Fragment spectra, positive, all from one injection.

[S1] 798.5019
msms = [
    (85.0286, 555, "C4H5O2+"),
    (97.0286, 161, "C5H5O2+"),
    (99.0441, 122, "C5H7O2+"),
    (103.0391, 660, "C4H7O3+"),
    (109.0285, 119, "C6H5O2+"),
    (127.0391, 1000, "C6H7O3+"),
    (145.0497, 639, "C6H9O4+"),
    (163.0603, 639, "C6H11O5+"),
    (187.0606, 107, "C8H11O5+"),
    (205.0743, 68),
    (271.0813, 119, "C12H15O7+"),
    (289.0957, 68),
    (307.1017, 177, "C12H19O9+"),
    (447.3474, 80, "C28H47O4+")
]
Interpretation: Ion C42H72NO13+, likely [M+NH4]+ of C42H68O13; structure open. Eluted at 285 s.

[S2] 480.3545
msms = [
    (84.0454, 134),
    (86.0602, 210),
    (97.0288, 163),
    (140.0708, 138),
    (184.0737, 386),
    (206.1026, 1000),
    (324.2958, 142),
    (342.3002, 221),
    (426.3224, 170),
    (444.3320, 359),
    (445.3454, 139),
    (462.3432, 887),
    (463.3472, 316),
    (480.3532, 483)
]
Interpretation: Precursor loses H2O to 462.3432, 2 H2O to 444.3320, 3 H2O to 426.3224. Fragments with one fitting formula: 140.0708 C7H10NO2+, 97.0288 C5H5O2+, 86.0602 C4H8NO+. Eluted at 285 s.

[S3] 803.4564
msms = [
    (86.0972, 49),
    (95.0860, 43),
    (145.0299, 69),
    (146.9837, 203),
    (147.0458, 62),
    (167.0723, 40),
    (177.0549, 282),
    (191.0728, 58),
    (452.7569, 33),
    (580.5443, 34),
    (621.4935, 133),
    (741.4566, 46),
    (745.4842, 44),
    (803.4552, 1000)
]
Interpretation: Fragments with one fitting formula: 95.0860 C7H11+, 86.0972 C5H12N+. Eluted at 286 s.

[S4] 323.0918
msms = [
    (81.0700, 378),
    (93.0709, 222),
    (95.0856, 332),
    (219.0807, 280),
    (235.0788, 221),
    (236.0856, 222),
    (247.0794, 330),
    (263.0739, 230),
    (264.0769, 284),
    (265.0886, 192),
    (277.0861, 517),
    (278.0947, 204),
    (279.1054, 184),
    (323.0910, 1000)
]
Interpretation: Ion C19H15O5+, likely [M+H]+ of C19H14O5; structure open. Eluted at 286 s.

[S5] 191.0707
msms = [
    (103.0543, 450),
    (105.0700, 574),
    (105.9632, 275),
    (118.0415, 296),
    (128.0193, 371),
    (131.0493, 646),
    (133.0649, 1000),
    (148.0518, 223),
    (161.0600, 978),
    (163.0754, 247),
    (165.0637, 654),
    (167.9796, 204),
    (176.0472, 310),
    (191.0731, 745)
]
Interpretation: Precursor loses CO to 163.0754, CH2O to 161.0600, C2H4O2 to 131.0493, C3H2O3 to 105.0700. Fragments with one fitting formula: 105.0700 C8H9+, 103.0543 C8H7+. Eluted at 287 s.

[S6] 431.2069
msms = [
    (83.0493, 20),
    (85.0286, 16),
    (91.0543, 24),
    (107.0856, 114, "C8H11+"),
    (111.0442, 25),
    (119.0856, 1000, "C9H11+"),
    (120.0889, 58),
    (129.0547, 37),
    (133.0649, 87, "C9H9O+"),
    (135.0805, 360, "C9H11O+"),
    (136.0839, 23),
    (147.0653, 30),
    (281.1382, 22),
    (415.2114, 18)
]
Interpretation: Tentative composition C24H31O7+. Eluted at 288 s.

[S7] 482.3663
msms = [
    (81.0708, 276, "C6H9+"),
    (99.0807, 390, "C6H11O+"),
    (104.1078, 99),
    (105.0345, 105, "C7H5O+"),
    (105.0711, 281),
    (115.0766, 316),
    (117.0919, 83, "C6H13O2+"),
    (119.0859, 417, "C9H11+"),
    (135.0816, 73),
    (157.1225, 1000, "C9H17O2+"),
    (184.0756, 73),
    (215.0418, 113),
    (349.1172, 100),
    (447.3540, 117)
]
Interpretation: Ion C24H52NO8+, likely [M+NH4]+ of C24H48O8; structure open. Class: Organooxygen compounds. Eluted at 289 s.
Chance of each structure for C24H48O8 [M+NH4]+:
  C=CCOCC(C)OCC(C)OCC(C)OCC(C)OCC(C)OCC(C)OCC(C)O (in silico): 0.18
  C=CCOC(C)COC(C)COC(C)COC(C)COC(C)COC(C)COC(C)CO (in silico): 0.03
  not listed: 0.79

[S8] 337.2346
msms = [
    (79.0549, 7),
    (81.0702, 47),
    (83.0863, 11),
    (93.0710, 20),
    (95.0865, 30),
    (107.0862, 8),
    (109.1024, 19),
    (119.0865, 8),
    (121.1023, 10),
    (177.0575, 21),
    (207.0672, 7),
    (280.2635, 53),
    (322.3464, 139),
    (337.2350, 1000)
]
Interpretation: Ion formula C18H34NaO4+; adduct and structure open. This scan alone may not settle the call. Eluted at 290 s.

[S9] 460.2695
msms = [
    (85.0286, 10),
    (91.0543, 18),
    (107.0856, 51, "C8H11+"),
    (111.0441, 16),
    (119.0856, 1000, "C9H11+"),
    (120.0889, 110),
    (129.0546, 25),
    (133.0649, 19),
    (135.0805, 237, "C9H11O+"),
    (136.0839, 27),
    (147.0654, 22),
    (281.1379, 27),
    (415.2118, 44, "C24H31O6+ loss of C2H7N"),
    (416.2150, 15)
]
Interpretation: Ion C26H38NO6+, likely [M+NH4]+ of C26H34O6; structure open. This scan alone may not settle the call. Eluted at 290 s.

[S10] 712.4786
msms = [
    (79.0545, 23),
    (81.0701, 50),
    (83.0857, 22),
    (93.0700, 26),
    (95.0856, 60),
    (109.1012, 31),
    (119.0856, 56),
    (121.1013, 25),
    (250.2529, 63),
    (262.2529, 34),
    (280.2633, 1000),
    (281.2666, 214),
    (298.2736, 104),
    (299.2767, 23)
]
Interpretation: Fragments with one fitting formula: 119.0856 C9H11+, 95.0856 C7H11+. Tentative formulas, best first: C42H66NO8+ (score 0.29, explains 87%). Eluted at 291 s.

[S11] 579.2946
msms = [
    (81.0701, 270, "C6H9+"),
    (93.0700, 88, "C7H9+"),
    (95.0856, 250, "C7H11+"),
    (98.9843, 363, "H4O4P+"),
    (107.0859, 72, "C8H11+"),
    (109.1013, 177, "C8H13+"),
    (121.1027, 88),
    (123.1170, 75, "C9H15+"),
    (155.0105, 1000, "C3H8O5P+"),
    (245.2262, 93, "C18H29+"),
    (263.2372, 151, "C18H31O+"),
    (317.0642, 80),
    (337.2735, 469, "C21H37O3+"),
    (338.2779, 166)
]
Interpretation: Tentative composition C27H48O11P+. Class: Glycerophospholipids. Eluted at 291 s.

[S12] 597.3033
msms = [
    (79.0545, 44, "C6H7+"),
    (81.0701, 187, "C6H9+"),
    (83.0857, 77, "C6H11+"),
    (93.0700, 61, "C7H9+"),
    (95.0856, 177, "C7H11+"),
    (97.1013, 53, "C7H13+"),
    (107.0856, 44, "C8H11+"),
    (109.1013, 86, "C8H13+"),
    (121.1013, 39),
    (123.1169, 46, "C9H15+"),
    (133.1012, 37),
    (337.2356, 45, "C20H33O4+"),
    (337.2736, 1000, "C21H37O3+"),
    (338.2770, 269)
]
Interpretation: A weak lead: LPI 18:2, C27H49O12P, [M+H]+. Eluted at 292 s.

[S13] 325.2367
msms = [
    (81.0702, 290, "C6H9+"),
    (93.0700, 266, "C7H9+"),
    (95.0856, 792, "C7H11+"),
    (99.0805, 448, "C6H11O+"),
    (109.1013, 676, "C8H13+"),
    (119.0857, 308, "C9H11+"),
    (137.0964, 391, "C9H13O+"),
    (139.1119, 548, "C9H15O+"),
    (151.1119, 636, "C10H15O+"),
    (155.1067, 739, "C9H15O2+"),
    (177.1275, 344, "C12H17O+"),
    (275.2006, 487, "C18H27O2+ loss of CH6O2"),
    (293.2107, 1000, "C18H29O3+ loss of CH4O"),
    (294.2145, 236)
]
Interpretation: A weak lead: FA 18:3;O2 methyl ester, C19H32O4, [M+H]+. Eluted at 293 s.

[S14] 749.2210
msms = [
    (147.0442, 574, "C9H7O2+"),
    (161.0598, 169, "C10H9O2+"),
    (179.0704, 128, "C10H11O3+"),
    (181.0502, 133, "C9H9O4+"),
    (184.0499, 285, "C10H9NaO2+•"),
    (184.0759, 114),
    (185.0570, 155, "C10H10NaO2+"),
    (215.0681, 1000, "C11H12NaO3+"),
    (216.0717, 140),
    (230.0549, 159, "C11H11NaO4+•"),
    (371.1127, 224, "C20H19O7+"),
    (378.1071, 154, "C20H19NaO6+•"),
    (393.0945, 428, "C20H18NaO7+"),
    (749.2201, 141, "C40H38NaO13+ precursor")
]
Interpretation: Ion C40H38NaO13+, likely [M+Na]+ of C40H38O13; structure open. Eluted at 295 s.

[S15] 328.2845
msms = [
    (75.0637, 494),
    (81.0701, 451, "C6H9+"),
    (83.0857, 190, "C6H11+"),
    (86.0602, 146, "C4H8NO+"),
    (93.0700, 251, "C7H9+"),
    (95.0856, 353, "C7H11+"),
    (107.0857, 170, "C8H11+"),
    (109.1013, 510, "C8H13+"),
    (121.1012, 161, "C9H13+"),
    (155.1068, 153, "C9H15O2+"),
    (173.1175, 527, "C9H17O3+"),
    (280.2630, 230, "C18H34NO+ loss of CH4O2"),
    (310.2791, 189),
    (328.2845, 1000, "C19H38NO3+ precursor")
]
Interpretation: Ion formula C19H38NO3+; adduct and structure open. This scan alone may not settle the call. Eluted at 296 s.

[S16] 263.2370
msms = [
    (81.0701, 875, "C6H9+"),
    (83.0858, 202, "C6H11+"),
    (93.0700, 241, "C7H9+"),
    (95.0856, 1000, "C7H11+"),
    (107.0856, 222, "C8H11+"),
    (109.1013, 676, "C8H13+"),
    (121.1011, 216, "C9H13+"),
    (123.1168, 370, "C9H15+"),
    (133.1015, 234, "C10H13+"),
    (149.1330, 181, "C11H17+"),
    (161.1323, 214, "C12H17+"),
    (163.1488, 189, "C12H19+"),
    (245.2264, 612, "C18H29+ loss of H2O"),
    (263.2366, 970, "C18H31O+ precursor")
]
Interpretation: Ion formula C18H31O+; adduct and structure open. Class: Fatty Acyls. Eluted at 296 s.

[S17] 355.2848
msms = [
    (81.0701, 938, "C6H9+"),
    (83.0857, 366, "C6H11+"),
    (95.0856, 1000, "C7H11+"),
    (97.1013, 283, "C7H13+"),
    (109.1013, 693, "C8H13+"),
    (121.1012, 397, "C9H13+"),
    (123.1169, 391, "C9H15+"),
    (135.1170, 323, "C10H15+"),
    (147.0443, 400),
    (161.1324, 322, "C12H17+"),
    (245.2264, 650, "C18H29+"),
    (263.2371, 668, "C18H31O+ loss of C3H8O3"),
    (298.2741, 293),
    (337.2733, 491, "C21H37O3+ loss of H2O")
]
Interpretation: Ion C21H39O4+, likely [M+H]+ of C21H38O4; structure open. Eluted at 297 s.

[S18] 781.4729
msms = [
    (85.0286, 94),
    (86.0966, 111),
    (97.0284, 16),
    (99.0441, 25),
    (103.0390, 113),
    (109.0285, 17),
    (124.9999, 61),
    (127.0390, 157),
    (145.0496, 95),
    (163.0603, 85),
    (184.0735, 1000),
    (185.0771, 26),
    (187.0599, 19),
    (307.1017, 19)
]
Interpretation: Fragments with one fitting formula: 103.0390 C4H7O3+, 86.0966 C5H12N+, 85.0286 C4H5O2+. Eluted at 298 s.

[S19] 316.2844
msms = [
    (81.0701, 301, "C6H9+"),
    (83.0857, 257, "C6H11+"),
    (95.0856, 425, "C7H11+"),
    (97.1012, 267, "C7H13+"),
    (109.1014, 258, "C8H13+"),
    (149.0599, 342),
    (150.0633, 319),
    (242.2481, 402, "C15H32NO+ loss of C3H6O2"),
    (252.2685, 317, "C17H34N+ loss of CH2O2 + H2O"),
    (263.2372, 233, "C18H31O+ loss of 2 H2O + NH3"),
    (280.2632, 770, "C18H34NO+ loss of 2 H2O"),
    (282.2788, 951),
    (298.2735, 550, "C18H36NO2+ loss of H2O"),
    (300.2892, 1000)
]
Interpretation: Ion formula C18H38NO3+; adduct and structure open. Eluted at 299 s.

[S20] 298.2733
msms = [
    (81.0701, 215, "C6H9+"),
    (83.0857, 162, "C6H11+"),
    (93.0700, 94, "C7H9+"),
    (95.0856, 232, "C7H11+"),
    (97.1013, 142, "C7H13+"),
    (109.1013, 158, "C8H13+"),
    (240.0995, 104),
    (242.2480, 174, "C15H32NO+ loss of C3H4O"),
    (252.2687, 167, "C17H34N+ loss of CH2O2"),
    (263.2361, 89, "C18H31O+ loss of H2O + NH3"),
    (264.2682, 108),
    (280.2632, 458, "C18H34NO+ loss of H2O"),
    (281.2678, 118),
    (282.2788, 1000)
]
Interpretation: Ion formula C18H36NO2+; adduct and structure open. Eluted at 300 s.

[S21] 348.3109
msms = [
    (81.0701, 331, "C6H9+"),
    (83.0864, 163, "C6H11+"),
    (90.0559, 303, "C3H8NO2+"),
    (93.0706, 98, "C7H9+"),
    (95.0857, 305, "C7H11+"),
    (109.1025, 230),
    (121.1019, 137, "C9H13+"),
    (151.1139, 188),
    (242.2486, 406, "C15H32NO+"),
    (277.2210, 187),
    (280.2633, 515, "C18H34NO+ loss of CH8O3"),
    (298.2732, 1000, "C18H36NO2+ loss of CH6O2"),
    (299.2820, 281),
    (316.2910, 227)
]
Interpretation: Tentative composition C19H42NO4+. Eluted at 300 s.

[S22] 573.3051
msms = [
    (81.0701, 107, "C6H9+"),
    (83.0857, 63, "C6H11+"),
    (85.1014, 82, "C6H13+"),
    (95.0856, 162, "C7H11+"),
    (97.1014, 43, "C7H13+"),
    (98.9842, 91, "H4O4P+"),
    (109.1013, 98, "C8H13+"),
    (123.1168, 49, "C9H15+"),
    (155.0106, 296, "C3H8O5P+"),
    (239.2370, 46, "C16H31O+"),
    (313.2733, 1000, "C19H37O3+"),
    (314.2766, 251),
    (393.2414, 29),
    (447.3489, 32)
]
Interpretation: Likely the lipid LPI 16:0 (C25H49O12P, [M+H]+). Eluted at 301 s.

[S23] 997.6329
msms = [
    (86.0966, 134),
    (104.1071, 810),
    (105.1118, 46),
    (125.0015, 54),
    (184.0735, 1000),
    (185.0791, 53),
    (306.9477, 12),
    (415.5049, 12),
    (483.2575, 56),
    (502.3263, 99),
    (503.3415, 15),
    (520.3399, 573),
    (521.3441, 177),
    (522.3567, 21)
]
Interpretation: Fragments with one fitting formula: 104.1071 C5H14NO+, 86.0966 C5H12N+. Eluted at 302 s.

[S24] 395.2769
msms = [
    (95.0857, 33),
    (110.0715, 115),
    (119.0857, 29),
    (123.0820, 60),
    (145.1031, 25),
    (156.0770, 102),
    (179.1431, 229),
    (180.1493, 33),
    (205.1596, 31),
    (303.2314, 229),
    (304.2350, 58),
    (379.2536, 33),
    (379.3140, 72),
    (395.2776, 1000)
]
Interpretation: Fragments with one fitting formula: 119.0857 C9H11+, 95.0857 C7H11+. Eluted at 303 s.

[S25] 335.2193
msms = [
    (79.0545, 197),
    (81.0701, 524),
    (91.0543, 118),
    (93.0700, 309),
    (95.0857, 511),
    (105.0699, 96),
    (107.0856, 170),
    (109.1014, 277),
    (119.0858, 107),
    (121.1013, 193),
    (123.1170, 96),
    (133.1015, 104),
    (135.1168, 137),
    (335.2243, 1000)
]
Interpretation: Fragments with one fitting formula: 135.1168 C10H15+, 133.1015 C10H13+, 123.1170 C9H15+, 121.1013 C9H13+, 119.0858 C9H11+, 109.1014 C8H13+, 107.0856 C8H11+, 105.0699 C8H9+, 95.0857 C7H11+, 93.0700 C7H9+, 91.0543 C7H7+, 81.0701 C6H9+, 79.0545 C6H7+. Tentative formulas, best first: C18H32NaO4+ (score 0.12, explains 100%). Eluted at 303 s.

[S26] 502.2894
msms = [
    (81.0706, 40),
    (95.0865, 93, "C7H11+"),
    (104.1081, 38),
    (109.1024, 69),
    (119.0858, 473, "C9H11+"),
    (120.0903, 62),
    (120.9677, 149, "C2H2O4P+"),
    (164.0105, 81),
    (195.0032, 1000, "C3H9NaO6P+"),
    (313.2733, 433, "C19H37O3+"),
    (314.2820, 109, "C20H37NNa+"),
    (339.2953, 86),
    (440.1632, 67),
    (459.2538, 44)
]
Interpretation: Tentative composition C23H46NNaO7P+. Class: Glycerophospholipids. Eluted at 306 s.

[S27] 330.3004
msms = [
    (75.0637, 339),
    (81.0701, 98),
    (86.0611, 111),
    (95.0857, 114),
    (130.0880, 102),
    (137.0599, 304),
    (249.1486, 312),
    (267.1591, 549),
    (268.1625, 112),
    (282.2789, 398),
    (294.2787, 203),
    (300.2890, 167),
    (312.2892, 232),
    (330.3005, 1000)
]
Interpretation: Tentative composition C19H40NO3+. Eluted at 306 s.

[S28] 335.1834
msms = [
    (79.0552, 32, "C6H7+"),
    (81.0701, 99, "C6H9+"),
    (93.0701, 47, "C7H9+"),
    (95.0857, 87, "C7H11+"),
    (98.9842, 141),
    (107.0867, 40),
    (109.1013, 62, "C8H13+"),
    (121.1027, 32),
    (123.1185, 26),
    (127.0408, 31),
    (135.1185, 26),
    (173.0239, 74),
    (277.2181, 32),
    (335.1829, 1000, "C17H28NaO5+ precursor")
]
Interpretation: Tentative composition C17H28NaO5+. Eluted at 307 s.

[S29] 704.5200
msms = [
    (79.0552, 52, "C6H7+"),
    (81.0701, 300, "C6H9+"),
    (83.0857, 101, "C6H11+"),
    (85.1014, 97, "C6H13+"),
    (89.0607, 74),
    (93.0701, 58, "C7H9+"),
    (95.0857, 318, "C7H11+"),
    (97.1013, 58, "C7H13+"),
    (109.1013, 168, "C8H13+"),
    (123.1168, 84, "C9H15+"),
    (169.0262, 109, "C4H10O5P+"),
    (575.5040, 1000, "C37H67O4+"),
    (576.5076, 455),
    (577.5120, 82)
]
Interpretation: Ion C38H75NO8P+, likely [M+NH4]+ of C38H71O8P; structure open. Class: Glycerophospholipids. Eluted at 308 s.
Chance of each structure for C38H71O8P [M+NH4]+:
  CCCCCC=CCC=CCCCCCCCC(=O)OC(COC(=O)CCCCCCCCCCCCCCC)COP(=O)(O)OC: 0.30
  CCCCCC=CCC=CCCCCCCCC(=O)OCC(COP(=O)(O)OC)OC(=O)CCCCCCCCCCCCCCC (in silico): 0.04
  not listed: 0.66

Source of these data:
Organism or sample type: Zea mays with Bacillus subtilis
Mass spectrometer: Q-Exactive
Preparation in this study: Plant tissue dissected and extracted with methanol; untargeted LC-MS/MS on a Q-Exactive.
Treatment: Bacillus subtilis inoculation
Material: corn plant tissue
Extract: methanol
Title: Corn-Bacillus Interaction V
Accession: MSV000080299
